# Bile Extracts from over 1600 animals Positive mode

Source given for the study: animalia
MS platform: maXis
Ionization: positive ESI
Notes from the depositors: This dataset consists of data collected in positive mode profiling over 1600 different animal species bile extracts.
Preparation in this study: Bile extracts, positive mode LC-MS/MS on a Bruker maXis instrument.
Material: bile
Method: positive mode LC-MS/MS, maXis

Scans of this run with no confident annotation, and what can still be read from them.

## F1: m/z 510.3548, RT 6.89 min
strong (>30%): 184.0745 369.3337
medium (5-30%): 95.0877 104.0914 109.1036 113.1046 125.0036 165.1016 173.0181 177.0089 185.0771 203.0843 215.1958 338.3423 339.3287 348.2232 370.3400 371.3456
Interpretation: Ion formula probably C25H53NO7P+. (p = 0.80).
Assigned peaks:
- 369.3337 C23H45O3+
- 339.3287 C22H43O2+
- 338.3423 C22H44NO+

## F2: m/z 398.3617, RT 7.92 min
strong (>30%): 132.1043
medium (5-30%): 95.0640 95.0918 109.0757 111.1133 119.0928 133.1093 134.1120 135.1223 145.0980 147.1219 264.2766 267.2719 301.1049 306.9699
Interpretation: Ion formula probably C24H48NO3+. Some main peaks are unassigned, so the spectrum may be mixed.

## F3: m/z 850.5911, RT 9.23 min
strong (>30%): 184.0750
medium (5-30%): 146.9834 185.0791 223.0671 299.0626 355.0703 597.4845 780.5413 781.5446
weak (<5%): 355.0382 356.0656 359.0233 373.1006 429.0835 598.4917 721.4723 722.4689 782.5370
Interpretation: Ion C48H85NO9P+, likely [M+H]+ of C48H84NO9P; structure open. Class: Glycerophospholipids. (p = 0.78).
Assigned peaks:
- 780.5413 C47H75NO6P+ (CH10O3 lost)
- 146.9834 C4H4O4P+

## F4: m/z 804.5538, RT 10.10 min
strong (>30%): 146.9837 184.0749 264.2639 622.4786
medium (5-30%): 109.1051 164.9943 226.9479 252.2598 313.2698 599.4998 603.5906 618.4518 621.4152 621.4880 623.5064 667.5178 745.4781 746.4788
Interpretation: Probably PC 38:7, C46H78NO8P, as [M+H]+. (p = 0.77).
Assigned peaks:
- 745.4781 C43H70O8P+ (C3H9N lost)
- 618.4518 C33H65NO7P+
- 603.5906 C44H75+
- 164.9943 C4H6O5P+
- 146.9837 C4H4O4P+

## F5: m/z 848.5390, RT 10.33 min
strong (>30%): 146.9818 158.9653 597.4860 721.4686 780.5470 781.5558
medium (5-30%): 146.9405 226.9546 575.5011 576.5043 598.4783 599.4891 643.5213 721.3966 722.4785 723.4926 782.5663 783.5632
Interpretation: Ion formula probably C45H80NNaO10P+. Another ion of the same compound would help confirm this. (p = 0.64).
Assigned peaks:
- 226.9546 C2H5NaO9P+
- 146.9818 C2H5NaO4P+

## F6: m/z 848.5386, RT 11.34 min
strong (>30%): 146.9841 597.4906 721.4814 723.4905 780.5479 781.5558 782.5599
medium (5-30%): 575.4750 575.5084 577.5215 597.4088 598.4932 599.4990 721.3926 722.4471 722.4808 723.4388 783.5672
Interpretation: Ion formula probably C45H80NNaO10P+. Another ion of the same compound would help confirm this. (p = 0.50).
Assigned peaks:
- 146.9841 C4H4O4P+

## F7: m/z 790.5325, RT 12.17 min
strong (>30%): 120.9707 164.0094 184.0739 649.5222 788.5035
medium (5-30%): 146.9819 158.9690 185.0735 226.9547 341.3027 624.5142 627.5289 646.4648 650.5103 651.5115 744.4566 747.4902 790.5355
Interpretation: Ion formula probably C43H78NNaO8P+. (p = 0.68).
Assigned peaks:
- 790.5355 C43H78NNaO8P+ (precursor)
- 747.4902 C41H73NaO8P+ (C2H5N lost)
- 341.3027 C21H41O3+
- 146.9819 C2H5NaO4P+
